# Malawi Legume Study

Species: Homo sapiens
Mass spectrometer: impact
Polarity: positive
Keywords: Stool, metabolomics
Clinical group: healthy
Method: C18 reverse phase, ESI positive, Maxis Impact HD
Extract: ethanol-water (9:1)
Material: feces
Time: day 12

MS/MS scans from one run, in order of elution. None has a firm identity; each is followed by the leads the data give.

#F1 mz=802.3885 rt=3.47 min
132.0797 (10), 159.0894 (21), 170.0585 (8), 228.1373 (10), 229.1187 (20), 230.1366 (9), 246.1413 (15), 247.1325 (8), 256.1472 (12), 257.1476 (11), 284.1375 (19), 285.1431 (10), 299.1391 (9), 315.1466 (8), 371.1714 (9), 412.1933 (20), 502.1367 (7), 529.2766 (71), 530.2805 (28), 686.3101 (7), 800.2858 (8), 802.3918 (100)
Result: C40H52N9O9+; most likely C40H51N9O9 as [M+H]+. No structure assigned. This scan alone may not settle the call.
Assigned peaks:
- 132.0797 C9H10N+
- 228.1373 C15H18NO+
- 247.1325 C15H19O3+
- 299.1391 C17H19N2O3+
- 502.1367 C25H20N5O7+
- 802.3918 C40H52N9O9+ precursor
Candidates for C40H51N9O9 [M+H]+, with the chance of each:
- 14% CC(C)C(NC(=O)C(CCC(N)=O)NC(=O)C(Cc1c[nH]c2ccccc12)NC(=O)C1CCCN1C(=O)C(Cc1c[nH]c2ccccc12)NC(=O)C(N)CO)C(=O)O (in silico)
- 86% none of these

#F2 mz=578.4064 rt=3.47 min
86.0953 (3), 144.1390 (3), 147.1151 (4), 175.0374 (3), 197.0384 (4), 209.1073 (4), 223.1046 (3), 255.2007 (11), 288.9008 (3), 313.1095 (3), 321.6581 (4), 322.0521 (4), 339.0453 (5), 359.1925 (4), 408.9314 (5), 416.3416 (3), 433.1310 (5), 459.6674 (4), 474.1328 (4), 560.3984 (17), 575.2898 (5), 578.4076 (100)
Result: Tentative composition C33H56NO7+.

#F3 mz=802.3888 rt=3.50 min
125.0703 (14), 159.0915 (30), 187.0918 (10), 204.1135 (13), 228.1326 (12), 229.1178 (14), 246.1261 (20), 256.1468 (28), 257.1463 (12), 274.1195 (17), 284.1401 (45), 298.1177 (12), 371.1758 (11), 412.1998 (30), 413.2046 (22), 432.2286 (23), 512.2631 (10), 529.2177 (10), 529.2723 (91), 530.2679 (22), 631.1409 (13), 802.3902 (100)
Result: C40H52N9O9+; most likely C40H51N9O9 as [M+H]+. No structure assigned. This scan alone may not settle the call.
Assigned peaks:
- 125.0703 C6H9N2O+
- 159.0915 C10H11N2+
- 204.1135 C11H14N3O+
- 802.3902 C40H52N9O9+ precursor
Candidates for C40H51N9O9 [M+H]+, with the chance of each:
- 14% CC(C)C(NC(=O)C(CCC(N)=O)NC(=O)C(Cc1c[nH]c2ccccc12)NC(=O)C1CCCN1C(=O)C(Cc1c[nH]c2ccccc12)NC(=O)C(N)CO)C(=O)O (in silico)
- 86% none of these

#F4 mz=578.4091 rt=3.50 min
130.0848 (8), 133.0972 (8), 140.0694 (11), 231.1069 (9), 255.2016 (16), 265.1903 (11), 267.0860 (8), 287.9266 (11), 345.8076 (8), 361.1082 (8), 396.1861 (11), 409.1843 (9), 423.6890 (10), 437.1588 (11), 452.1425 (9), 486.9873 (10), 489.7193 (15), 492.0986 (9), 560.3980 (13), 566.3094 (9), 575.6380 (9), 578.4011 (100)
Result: Tentative composition C33H56NO7+. This scan alone may not settle the call.

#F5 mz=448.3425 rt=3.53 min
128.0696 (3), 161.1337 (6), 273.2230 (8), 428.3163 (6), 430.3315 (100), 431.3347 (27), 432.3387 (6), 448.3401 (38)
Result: The ion is C27H46NO4+. This scan alone may not settle the call.
Assigned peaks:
- 273.2230 C19H29O+
- 430.3315 C27H44NO3+ (H2O lost)
- 448.3401 C27H46NO4+ precursor

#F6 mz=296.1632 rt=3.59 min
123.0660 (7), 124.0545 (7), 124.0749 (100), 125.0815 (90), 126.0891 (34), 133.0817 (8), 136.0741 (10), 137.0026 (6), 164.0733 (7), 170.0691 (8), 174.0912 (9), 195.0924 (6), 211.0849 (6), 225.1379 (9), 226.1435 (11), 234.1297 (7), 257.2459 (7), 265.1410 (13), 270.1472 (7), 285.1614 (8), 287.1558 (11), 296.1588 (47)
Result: Tentative composition C19H22NO2+. This scan alone may not settle the call. Much of the strong signal is not assigned to this ion.

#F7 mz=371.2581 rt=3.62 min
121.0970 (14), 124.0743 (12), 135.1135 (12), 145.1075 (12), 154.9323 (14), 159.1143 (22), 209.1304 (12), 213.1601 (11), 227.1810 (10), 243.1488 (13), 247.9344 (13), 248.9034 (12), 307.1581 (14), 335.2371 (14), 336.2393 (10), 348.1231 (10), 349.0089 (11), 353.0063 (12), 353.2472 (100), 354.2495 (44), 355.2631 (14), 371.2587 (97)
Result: The ion is C24H35O3+. Much of the strong signal is not assigned to this ion.

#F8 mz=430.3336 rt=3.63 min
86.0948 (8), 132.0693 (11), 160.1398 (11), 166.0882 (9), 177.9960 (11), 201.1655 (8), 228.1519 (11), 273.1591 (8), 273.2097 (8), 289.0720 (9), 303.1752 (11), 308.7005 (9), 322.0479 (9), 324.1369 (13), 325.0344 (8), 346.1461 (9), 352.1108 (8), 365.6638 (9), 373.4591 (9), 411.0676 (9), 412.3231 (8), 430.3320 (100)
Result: Tentative composition C27H44NO3+. This scan alone may not settle the call.

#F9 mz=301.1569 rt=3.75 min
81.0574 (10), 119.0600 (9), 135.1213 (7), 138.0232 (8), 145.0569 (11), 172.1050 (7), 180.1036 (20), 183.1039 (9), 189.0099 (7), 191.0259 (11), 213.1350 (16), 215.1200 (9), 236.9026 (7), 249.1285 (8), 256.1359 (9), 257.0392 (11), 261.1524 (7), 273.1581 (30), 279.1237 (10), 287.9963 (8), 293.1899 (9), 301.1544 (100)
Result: Tentative composition C17H21N2O3+. This ion alone may not settle the call.

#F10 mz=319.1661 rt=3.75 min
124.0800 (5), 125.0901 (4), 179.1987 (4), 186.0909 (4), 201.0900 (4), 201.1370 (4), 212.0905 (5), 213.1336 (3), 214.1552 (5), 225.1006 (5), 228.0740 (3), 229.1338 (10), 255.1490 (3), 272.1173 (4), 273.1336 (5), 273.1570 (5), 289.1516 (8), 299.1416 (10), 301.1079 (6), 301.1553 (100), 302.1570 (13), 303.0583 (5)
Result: C17H23N2O4+; most likely C17H22N2O4 as [M+H]+. No structure assigned.
Assigned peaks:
- 186.0909 C12H12NO+
- 201.0900 C13H13O2+
- 212.0905 C10H14NO4+
- 225.1006 C14H13N2O+ (C3H10O3 lost)
- 229.1338 C14H17N2O+ (C3H6O3 lost)
- 273.1570 C16H21N2O2+ (CH2O2 lost)
- 301.1553 C17H21N2O3+ (H2O lost)

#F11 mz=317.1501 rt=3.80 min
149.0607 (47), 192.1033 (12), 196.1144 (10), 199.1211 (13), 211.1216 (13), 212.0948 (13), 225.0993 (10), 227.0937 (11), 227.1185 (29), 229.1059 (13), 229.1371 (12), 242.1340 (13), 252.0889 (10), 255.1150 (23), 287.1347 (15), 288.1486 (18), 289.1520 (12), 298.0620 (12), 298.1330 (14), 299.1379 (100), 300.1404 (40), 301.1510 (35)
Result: C17H21N2O4+; most likely C17H20N2O4 as [M+H]+. No structure assigned.
Assigned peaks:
- 149.0607 C9H9O2+
- 199.1211 C13H15N2+
- 211.1216 C14H15N2+
- 227.1185 C14H15N2O+ (C3H6O3 lost)
- 289.1520 C16H21N2O3+ (CO lost)
- 299.1379 C17H19N2O3+ (H2O lost)

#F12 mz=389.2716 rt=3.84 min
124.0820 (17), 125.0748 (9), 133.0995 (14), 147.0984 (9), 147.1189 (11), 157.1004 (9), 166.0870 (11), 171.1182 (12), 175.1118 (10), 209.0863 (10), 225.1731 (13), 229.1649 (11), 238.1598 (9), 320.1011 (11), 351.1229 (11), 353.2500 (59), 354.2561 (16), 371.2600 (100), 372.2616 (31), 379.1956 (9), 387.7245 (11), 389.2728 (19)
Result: The ion is C24H37O4+. This scan alone may not settle the call.

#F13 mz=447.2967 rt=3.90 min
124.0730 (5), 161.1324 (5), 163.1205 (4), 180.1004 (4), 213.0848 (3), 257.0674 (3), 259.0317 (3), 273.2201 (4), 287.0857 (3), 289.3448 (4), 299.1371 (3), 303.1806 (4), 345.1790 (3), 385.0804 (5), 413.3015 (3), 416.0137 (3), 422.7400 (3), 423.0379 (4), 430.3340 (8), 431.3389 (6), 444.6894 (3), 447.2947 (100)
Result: Tentative composition C21H44NaO8+. This ion alone may not settle the call.

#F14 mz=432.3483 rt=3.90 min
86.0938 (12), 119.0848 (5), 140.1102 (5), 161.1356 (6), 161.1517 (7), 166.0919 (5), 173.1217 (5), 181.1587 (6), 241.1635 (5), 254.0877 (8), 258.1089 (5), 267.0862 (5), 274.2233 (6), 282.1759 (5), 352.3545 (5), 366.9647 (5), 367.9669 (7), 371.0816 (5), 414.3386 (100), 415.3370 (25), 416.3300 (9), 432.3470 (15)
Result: Tentative composition C27H46NO3+.
Assigned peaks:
- 119.0848 C9H11+
- 181.1587 C12H21O+
- 414.3386 C27H44NO2+ (H2O lost)
- 432.3470 C27H46NO3+ precursor

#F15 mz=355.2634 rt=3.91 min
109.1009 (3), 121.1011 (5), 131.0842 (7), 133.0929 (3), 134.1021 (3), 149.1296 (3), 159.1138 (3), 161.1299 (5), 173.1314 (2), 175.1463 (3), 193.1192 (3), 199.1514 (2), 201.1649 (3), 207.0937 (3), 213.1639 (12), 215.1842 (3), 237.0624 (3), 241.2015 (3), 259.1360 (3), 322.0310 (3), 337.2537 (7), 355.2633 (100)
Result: The ion is C24H35O2+. Possibly formed in the source.
